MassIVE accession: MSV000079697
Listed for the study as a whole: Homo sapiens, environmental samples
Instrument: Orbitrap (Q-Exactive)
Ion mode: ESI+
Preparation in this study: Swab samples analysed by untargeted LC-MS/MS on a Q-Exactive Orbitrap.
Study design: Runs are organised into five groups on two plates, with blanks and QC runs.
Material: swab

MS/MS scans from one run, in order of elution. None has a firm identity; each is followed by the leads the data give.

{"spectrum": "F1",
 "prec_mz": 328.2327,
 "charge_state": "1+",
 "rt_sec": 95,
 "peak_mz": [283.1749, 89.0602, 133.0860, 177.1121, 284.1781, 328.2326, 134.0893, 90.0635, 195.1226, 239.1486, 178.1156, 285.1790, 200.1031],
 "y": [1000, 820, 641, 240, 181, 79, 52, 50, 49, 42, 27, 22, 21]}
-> [M+NH4]+ of C14H30O7; best candidate, uncertain: CCOCCOCCOCCOCCOCCOCCO. Confidence 0.62.
Peak formulas, by exact mass: 328.2326 = precursor; 283.1749 = C12H27O7+ (loss of C2H7N); 239.1486 = C10H23O6+ (loss of C4H11NO); 195.1226 = C8H19O5+; 177.1121 = C8H17O4+; 133.0860 = C6H13O3+; 89.0602 = C4H9O2+
Possible structures for C14H30O7 [M+NH4]+ (probability): CCOCCOCCOCCOCCOCCOCCO: 0.62; other: 0.38

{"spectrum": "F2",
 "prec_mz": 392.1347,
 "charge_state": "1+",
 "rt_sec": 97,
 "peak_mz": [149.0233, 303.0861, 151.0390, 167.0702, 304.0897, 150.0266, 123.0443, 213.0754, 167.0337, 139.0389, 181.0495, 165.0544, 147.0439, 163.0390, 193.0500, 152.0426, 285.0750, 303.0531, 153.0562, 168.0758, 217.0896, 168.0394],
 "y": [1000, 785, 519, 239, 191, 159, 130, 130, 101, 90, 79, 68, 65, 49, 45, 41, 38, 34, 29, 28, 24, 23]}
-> Likely formula C19H18O8 ([M+NH4]+, ion C19H22NO8+). Confidence 0.88.
Peak formulas, by exact mass: 303.0861 = C16H15O6+ (loss of C3H7NO2); 213.0754 = C10H13O5+; 193.0500 = C10H9O4+; 181.0495 = C9H9O4+; 167.0702 = C9H11O3+; 167.0337 = C8H7O4+; 165.0544 = C9H9O3+; 163.0390 = C9H7O3+; 151.0390 = C8H7O3+; 149.0233 = C8H5O3+; 147.0439 = C9H7O2+; 139.0389 = C7H7O3+; 123.0443 = C7H7O2+

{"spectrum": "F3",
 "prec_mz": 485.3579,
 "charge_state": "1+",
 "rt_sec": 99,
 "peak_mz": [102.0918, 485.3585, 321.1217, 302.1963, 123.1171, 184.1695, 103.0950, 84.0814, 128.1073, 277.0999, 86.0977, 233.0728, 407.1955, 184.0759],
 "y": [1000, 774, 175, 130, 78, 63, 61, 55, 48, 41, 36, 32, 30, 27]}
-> [M+H]+ of C26H48N2O6, probably CC1(C)CC(OC(=O)CCC(=O)OC2CC(C)(C)N(CCO)C(C)(C)C2)CC(C)(C)N1CCO. Class: Piperidines. Confidence 0.71.
Peak formulas, by exact mass: 485.3585 = precursor; 302.1963 = C15H28NO5+ (*OC(=O)CCC(=O)OC1CC(C)(C)N(CCO)C(C)(C)C1); 184.1695 = C11H22NO+ (*C1CC(C)(C)N(CCO)C(C)(C)C1); 128.1073 = C7H14NO+; 123.1171 = C9H15+; 102.0918 = C5H12NO+; 84.0814 = C5H10N+ tetrahydropyridinium (piperidine type)
Possible structures for C26H48N2O6 [M+H]+ (probability): CC1(C)CC(OC(=O)CCC(=O)OC2CC(C)(C)N(CCO)C(C)(C)C2)CC(C)(C)N1CCO: 0.71; CCON1C(C)(C)CC(OC(=O)CCC(=O)OC2CC(C)(C)N(OCC)C(C)(C)C2)CC1(C)C: 0.04; other: 0.25

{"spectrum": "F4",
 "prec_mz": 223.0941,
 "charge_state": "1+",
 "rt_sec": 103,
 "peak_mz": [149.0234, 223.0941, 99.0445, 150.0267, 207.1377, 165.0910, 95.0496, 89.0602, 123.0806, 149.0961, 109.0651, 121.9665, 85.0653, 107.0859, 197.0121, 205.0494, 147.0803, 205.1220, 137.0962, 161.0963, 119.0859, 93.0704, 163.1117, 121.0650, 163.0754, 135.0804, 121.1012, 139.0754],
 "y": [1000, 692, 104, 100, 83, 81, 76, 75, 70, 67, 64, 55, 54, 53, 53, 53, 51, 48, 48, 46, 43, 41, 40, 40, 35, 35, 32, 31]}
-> Best ion formula, uncertain: C10H16NaO4+. This scan alone may not settle the call. Some main peaks are unassigned, so the spectrum may be mixed.

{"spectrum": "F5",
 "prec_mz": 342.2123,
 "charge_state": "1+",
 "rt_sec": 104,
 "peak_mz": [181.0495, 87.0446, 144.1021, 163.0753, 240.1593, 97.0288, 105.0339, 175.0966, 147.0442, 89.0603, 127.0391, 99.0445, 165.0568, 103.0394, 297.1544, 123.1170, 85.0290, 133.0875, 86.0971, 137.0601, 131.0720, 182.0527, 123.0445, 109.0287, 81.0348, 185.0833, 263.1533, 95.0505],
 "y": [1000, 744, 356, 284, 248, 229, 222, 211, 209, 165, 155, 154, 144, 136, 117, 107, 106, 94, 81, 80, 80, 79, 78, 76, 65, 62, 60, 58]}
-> Best ion formula, uncertain: C14H32NO8+. This scan alone may not settle the call. Confidence 0.88.
Peak formulas, by exact mass: 297.1544 = C12H25O8+ (loss of C2H7N); 240.1593 = C13H22NO3+; 181.0495 = C9H9O4+; 175.0966 = C8H15O4+; 163.0753 = C10H11O2+; 147.0442 = C9H7O2+; 137.0601 = C8H9O2+; 127.0391 = C6H7O3+; 123.1170 = C9H15+; 123.0445 = C7H7O2+; 109.0287 = C6H5O2+; 105.0339 = C7H5O+; 103.0394 = C4H7O3+; 99.0445 = C5H7O2+; 97.0288 = C5H5O2+; 89.0603 = C4H9O2+; 87.0446 = C4H7O2+; 85.0290 = C4H5O2+

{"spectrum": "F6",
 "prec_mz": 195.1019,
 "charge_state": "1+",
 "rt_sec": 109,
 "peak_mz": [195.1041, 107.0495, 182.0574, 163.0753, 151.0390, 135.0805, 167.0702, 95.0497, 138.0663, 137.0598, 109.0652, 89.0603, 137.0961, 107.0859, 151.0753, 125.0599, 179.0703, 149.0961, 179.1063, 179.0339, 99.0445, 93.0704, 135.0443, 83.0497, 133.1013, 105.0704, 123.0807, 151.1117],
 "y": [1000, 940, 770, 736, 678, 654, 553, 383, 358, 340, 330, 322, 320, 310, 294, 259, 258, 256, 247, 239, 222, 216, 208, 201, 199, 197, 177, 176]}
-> Losses from the precursor: C2H4 to 167.0702, CH4O to 163.0753, CH2O2 to 149.0961, C2H4O2 to 135.0805. Fragments with one fitting formula: 151.1117 C10H15O+, 149.0961 C10H13O+, 138.0663 C6H8N3O+, 137.0961 C9H13O+, 135.0805 C9H11O+, 133.1013 C10H13+, 125.0599 C7H9O2+, 123.0807 C8H11O+, 109.0652 C7H9O+, 107.0859 C8H11+, 107.0495 C7H7O+, 105.0704 C8H9+, 99.0445 C5H7O2+, 95.0497 C6H7O+, 93.0704 C7H9+, 89.0603 C4H9O2+, 83.0497 C5H7O+. Possible markers: 89.0603 (polyethylene glycol unit).

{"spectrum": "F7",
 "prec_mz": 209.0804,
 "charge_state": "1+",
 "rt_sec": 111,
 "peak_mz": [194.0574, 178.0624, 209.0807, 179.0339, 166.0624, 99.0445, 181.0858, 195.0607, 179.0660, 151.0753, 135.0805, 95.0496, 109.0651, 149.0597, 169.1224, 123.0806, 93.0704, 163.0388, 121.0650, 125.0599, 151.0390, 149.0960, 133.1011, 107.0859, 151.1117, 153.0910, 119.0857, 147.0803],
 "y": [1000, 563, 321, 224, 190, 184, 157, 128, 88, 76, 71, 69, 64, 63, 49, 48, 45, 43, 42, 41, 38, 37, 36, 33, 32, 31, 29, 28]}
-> Best ion formula, uncertain: C11H13O4+. Confidence 0.88.
Peak formulas, by exact mass: 209.0807 = precursor; 194.0574 = C10H10O4+•; 181.0858 = C10H13O3+ (loss of CO); 179.0339 = C9H7O4+ (loss of C2H6); 178.0624 = C10H10O3+•; 166.0624 = C9H10O3+•; 163.0388 = C9H7O3+ (loss of C2H6O); 151.0753 = C9H11O2+ (loss of C2H2O2); 149.0597 = C9H9O2+ (loss of C2H4O2); 135.0805 = C9H11O+ (loss of C2H2O3); 125.0599 = C7H9O2+ (loss of C4H4O2); 123.0806 = C8H11O+ (loss of C3H2O3); 121.0650 = C8H9O+ (loss of C3H4O3); 109.0651 = C7H9O+; 99.0445 = C5H7O2+; 95.0496 = C6H7O+; 93.0704 = C7H9+

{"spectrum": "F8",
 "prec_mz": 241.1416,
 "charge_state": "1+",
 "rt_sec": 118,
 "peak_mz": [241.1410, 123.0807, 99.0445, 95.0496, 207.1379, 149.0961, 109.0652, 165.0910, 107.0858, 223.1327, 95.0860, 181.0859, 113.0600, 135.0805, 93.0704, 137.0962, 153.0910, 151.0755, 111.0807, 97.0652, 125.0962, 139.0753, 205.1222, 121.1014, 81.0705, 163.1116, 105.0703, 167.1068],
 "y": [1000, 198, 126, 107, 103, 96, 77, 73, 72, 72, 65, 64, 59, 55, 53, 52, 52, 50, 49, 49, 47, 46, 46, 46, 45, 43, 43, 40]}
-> Fragments with one fitting formula: 163.1116 C11H15O+, 149.0961 C10H13O+, 137.0962 C9H13O+, 135.0805 C9H11O+, 125.0962 C8H13O+.

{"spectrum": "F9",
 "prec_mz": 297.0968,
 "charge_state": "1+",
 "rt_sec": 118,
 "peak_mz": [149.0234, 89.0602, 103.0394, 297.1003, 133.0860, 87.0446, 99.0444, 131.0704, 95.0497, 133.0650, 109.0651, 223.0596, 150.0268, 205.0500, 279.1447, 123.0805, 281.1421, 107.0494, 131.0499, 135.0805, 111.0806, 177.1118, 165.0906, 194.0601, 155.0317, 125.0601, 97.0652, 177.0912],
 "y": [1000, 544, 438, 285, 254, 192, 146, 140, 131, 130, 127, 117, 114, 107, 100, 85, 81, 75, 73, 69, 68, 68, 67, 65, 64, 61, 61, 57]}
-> Best ion formula, uncertain: C14H17O7+. Confidence 0.62.
Peak formulas, by exact mass: 297.1003 = precursor; 223.0596 = C11H11O5+ (loss of C3H6O2); 205.0500 = C11H9O4+ (loss of C3H8O3); 177.0912 = C11H13O2+; 165.0906 = C10H13O2+; 149.0234 = C8H5O3+; 135.0805 = C9H11O+; 133.0860 = C6H13O3+; 133.0650 = C9H9O+; 131.0704 = C6H11O3+; 131.0499 = C9H7O+; 125.0601 = C7H9O2+; 123.0805 = C8H11O+; 111.0806 = C7H11O+; 109.0651 = C7H9O+; 107.0494 = C7H7O+; 103.0394 = C4H7O3+; 99.0444 = C5H7O2+; 97.0652 = C6H9O+; 95.0497 = C6H7O+; 89.0602 = C4H9O2+; 87.0446 = C4H7O2+
Possible structures for C14H16O7 [M+H]+ (probability): dehypoxanthine futalosine, O=C(O)c1cccc(C(=O)CCC2OC(O)C(O)C2O)c1: 0.14; 2-(5-formyloxy-2-hydroxypentoxy)carbonylbenzoic acid, O=COCCCC(O)COC(=O)c1ccccc1C(=O)O: 0.05; CCOC(=O)c1ccccc1C(=O)OCCOC(=O)CO: 0.04; other: 0.77

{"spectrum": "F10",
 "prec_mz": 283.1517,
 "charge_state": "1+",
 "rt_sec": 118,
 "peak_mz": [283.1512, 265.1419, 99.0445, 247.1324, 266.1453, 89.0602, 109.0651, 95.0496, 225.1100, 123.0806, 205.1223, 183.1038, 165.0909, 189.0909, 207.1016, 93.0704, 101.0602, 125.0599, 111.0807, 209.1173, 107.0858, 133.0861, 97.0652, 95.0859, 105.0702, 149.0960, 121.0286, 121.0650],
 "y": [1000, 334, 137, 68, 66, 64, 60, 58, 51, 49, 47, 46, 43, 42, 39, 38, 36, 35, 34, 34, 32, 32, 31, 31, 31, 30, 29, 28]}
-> Likely formula C13H24O5 ([M+Na]+, ion C13H24NaO5+). This scan alone may not settle the call. Confidence 0.77.
Peak formulas, by exact mass: 283.1512 = precursor; 265.1419 = C13H22NaO4+ (loss of H2O); 225.1100 = C10H18NaO4+ (loss of C3H6O); 209.1173 = C12H17O3+ (loss of CH7NaO2); 205.1223 = C13H17O2+ (loss of H7NaO3); 165.0909 = C10H13O2+; 149.0960 = C10H13O+; 133.0861 = C6H13O3+; 125.0599 = C7H9O2+; 123.0806 = C8H11O+; 121.0650 = C8H9O+; 121.0286 = C7H5O2+; 111.0807 = C7H11O+; 109.0651 = C7H9O+; 107.0858 = C8H11+; 105.0702 = C8H9+; 101.0602 = C5H9O2+; 99.0445 = C5H7O2+; 97.0652 = C6H9O+; 95.0859 = C7H11+; 95.0496 = C6H7O+; 93.0704 = C7H9+; 89.0602 = C4H9O2+

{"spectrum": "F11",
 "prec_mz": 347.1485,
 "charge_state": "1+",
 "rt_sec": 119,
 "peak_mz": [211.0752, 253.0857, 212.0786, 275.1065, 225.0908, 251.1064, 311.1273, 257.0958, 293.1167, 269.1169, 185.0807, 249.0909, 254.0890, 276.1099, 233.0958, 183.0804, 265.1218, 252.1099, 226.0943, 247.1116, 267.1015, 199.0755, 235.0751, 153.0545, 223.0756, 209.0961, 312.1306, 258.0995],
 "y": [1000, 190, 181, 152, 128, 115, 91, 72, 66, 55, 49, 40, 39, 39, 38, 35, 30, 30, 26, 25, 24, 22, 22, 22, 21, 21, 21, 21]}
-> Tentatively Oc1ccc2cc1-c1cc(ccc1O)CC(O)C(O)CC(O)C(O)C2 or a related isomer (C19H22O6, [M+H]+). Confidence 0.51.
Peak formulas, by exact mass: 311.1273 = C19H19O4+ (loss of 2 H2O); 293.1167 = C19H17O3+ (loss of 3 H2O); 275.1065 = C19H15O2+ (loss of H8O4); 269.1169 = C17H17O3+ (loss of C2H6O3); 257.0958 = C19H13O+ (loss of H10O5); 253.0857 = C16H13O3+ (loss of C3H10O3); 251.1064 = C17H15O2+ (loss of C2H8O4); 225.0908 = C15H13O2+; 211.0752 = C14H11O2+; 185.0807 = C9H13O4+
Possible structures for C19H22O6 [M+H]+ (probability): Oc1ccc2cc1-c1cc(ccc1O)CC(O)C(O)CC(O)C(O)C2: 0.35; Oc1ccc2cc1-c1cc(ccc1O)CC(O)C(O)C(O)CC(O)C2: 0.11; other: 0.54

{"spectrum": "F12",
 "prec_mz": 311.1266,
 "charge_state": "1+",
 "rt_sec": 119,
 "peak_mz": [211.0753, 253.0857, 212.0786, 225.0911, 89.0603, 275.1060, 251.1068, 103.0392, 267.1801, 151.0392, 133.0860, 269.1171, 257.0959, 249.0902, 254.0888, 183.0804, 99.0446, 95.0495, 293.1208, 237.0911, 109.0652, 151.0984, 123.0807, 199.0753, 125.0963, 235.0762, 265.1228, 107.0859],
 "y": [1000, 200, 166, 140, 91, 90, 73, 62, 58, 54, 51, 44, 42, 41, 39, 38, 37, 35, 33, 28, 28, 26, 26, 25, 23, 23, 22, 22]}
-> Best ion formula, uncertain: C19H19O4+. This spectrum alone may not be enough to confirm it. Confidence 0.53.
Peak formulas, by exact mass: 275.1060 = C19H15O2+ (loss of 2 H2O); 269.1171 = C17H17O3+ (loss of C2H2O); 257.0959 = C19H13O+ (loss of 3 H2O); 253.0857 = C16H13O3+ (loss of C3H6O); 251.1068 = C17H15O2+ (loss of C2H4O2); 249.0902 = C17H13O2+ (loss of C2H6O2); 225.0911 = C15H13O2+ (loss of C4H6O2); 211.0753 = C14H11O2+; 151.0392 = C8H7O3+; 103.0392 = C4H7O3+

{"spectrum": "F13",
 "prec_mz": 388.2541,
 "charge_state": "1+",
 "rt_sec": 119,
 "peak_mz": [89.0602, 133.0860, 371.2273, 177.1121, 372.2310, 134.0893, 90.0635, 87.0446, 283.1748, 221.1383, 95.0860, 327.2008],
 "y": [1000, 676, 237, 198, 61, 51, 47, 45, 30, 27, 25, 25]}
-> [M+NH4]+ of C16H34O9, probably Octaethylene glycol, OCCOCCOCCOCCOCCOCCOCCOCCO. Class: Organooxygen compounds. Confidence 0.90.
Peak formulas, by exact mass: 371.2273 = C16H35O9+ (loss of NH3); 177.1121 = C8H17O4+ (*CCOCCOCCOCCO); 133.0860 = C6H13O3+ (*CCOCCOCCO); 89.0602 = C4H9O2+ (*CCOCCO); 87.0446 = C4H7O2+
Possible structures for C16H34O9 [M+NH4]+ (probability): Octaethylene glycol, OCCOCCOCCOCCOCCOCCOCCOCCO: 0.90; other: 0.10

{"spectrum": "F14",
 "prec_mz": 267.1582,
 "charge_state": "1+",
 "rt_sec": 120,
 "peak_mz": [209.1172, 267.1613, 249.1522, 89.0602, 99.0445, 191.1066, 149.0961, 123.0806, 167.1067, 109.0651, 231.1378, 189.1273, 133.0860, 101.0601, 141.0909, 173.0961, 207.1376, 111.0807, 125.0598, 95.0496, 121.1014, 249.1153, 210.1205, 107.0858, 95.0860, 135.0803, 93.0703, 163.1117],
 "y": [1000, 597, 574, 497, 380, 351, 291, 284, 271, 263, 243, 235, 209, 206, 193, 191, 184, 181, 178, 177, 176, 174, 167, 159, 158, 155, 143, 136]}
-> Likely formula C15H22O4 ([M+H]+, ion C15H23O4+). Confidence 0.80.
Peak formulas, by exact mass: 267.1613 = precursor; 231.1378 = C15H19O2+ (loss of 2 H2O); 209.1172 = C12H17O3+ (loss of C3H6O); 207.1376 = C13H19O2+ (loss of C2H4O2); 191.1066 = C12H15O2+ (loss of C3H8O2); 189.1273 = C13H17O+ (loss of C2H6O3); 173.0961 = C12H13O+ (loss of C3H10O3); 167.1067 = C10H15O2+; 163.1117 = C11H15O+; 149.0961 = C10H13O+; 141.0909 = C8H13O2+; 135.0803 = C9H11O+; 125.0598 = C7H9O2+; 123.0806 = C8H11O+; 121.1014 = C9H13+; 111.0807 = C7H11O+; 109.0651 = C7H9O+; 107.0858 = C8H11+; 101.0601 = C5H9O2+; 99.0445 = C5H7O2+; 95.0860 = C7H11+; 95.0496 = C6H7O+; 93.0703 = C7H9+

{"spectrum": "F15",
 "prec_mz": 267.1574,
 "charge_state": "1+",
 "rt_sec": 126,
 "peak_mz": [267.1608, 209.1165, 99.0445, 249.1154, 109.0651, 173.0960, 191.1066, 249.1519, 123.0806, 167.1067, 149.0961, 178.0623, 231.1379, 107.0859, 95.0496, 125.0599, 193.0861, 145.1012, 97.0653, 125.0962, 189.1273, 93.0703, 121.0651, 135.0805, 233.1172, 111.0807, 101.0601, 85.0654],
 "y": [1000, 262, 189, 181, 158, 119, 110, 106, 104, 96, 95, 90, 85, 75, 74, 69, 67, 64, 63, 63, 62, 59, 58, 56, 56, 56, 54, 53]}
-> Fragments with one fitting formula: 149.0961 C10H13O+, 145.1012 C11H13+, 135.0805 C9H11O+, 125.0962 C8H13O+, 125.0599 C7H9O2+, 123.0806 C8H11O+, 121.0651 C8H9O+, 111.0807 C7H11O+, 109.0651 C7H9O+, 107.0859 C8H11+, 101.0601 C5H9O2+, 99.0445 C5H7O2+, 97.0653 C6H9O+, 85.0654 C5H9O+.
